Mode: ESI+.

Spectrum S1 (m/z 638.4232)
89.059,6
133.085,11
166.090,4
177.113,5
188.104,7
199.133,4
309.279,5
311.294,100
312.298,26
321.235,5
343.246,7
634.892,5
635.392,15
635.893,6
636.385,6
Small ions: 133.085 C6H13O3+, 89.059 C4H9O2+. Eluted at 7.7 min.

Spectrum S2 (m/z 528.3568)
89.059,8 C4H9O2+
177.112,5 C8H17O4+
188.102,6
311.295,100 C20H39O2+
312.299,21
525.350,6
Ion formula probably C25H54NO8S+. Eluted at 7.7 min.
Ranked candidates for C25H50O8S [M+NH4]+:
- CCCCCCCCCCCCCCCCCC(=O)OCCOCC(O)COCCS(=O)(=O)O (in silico), p=15%
- other, p=85%

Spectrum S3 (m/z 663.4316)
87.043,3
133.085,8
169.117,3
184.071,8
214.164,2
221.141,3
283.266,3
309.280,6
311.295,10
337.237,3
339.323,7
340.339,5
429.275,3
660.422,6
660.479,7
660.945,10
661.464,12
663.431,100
Losses from the precursor: C12H20O10 to 339.323. Eluted at 8.2 min.

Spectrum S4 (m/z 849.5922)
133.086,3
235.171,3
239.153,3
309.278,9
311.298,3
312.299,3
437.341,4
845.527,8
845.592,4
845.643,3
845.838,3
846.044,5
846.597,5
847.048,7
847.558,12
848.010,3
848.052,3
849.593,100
Small ions: 133.086 C6H13O3+. Eluted at 8.2 min.
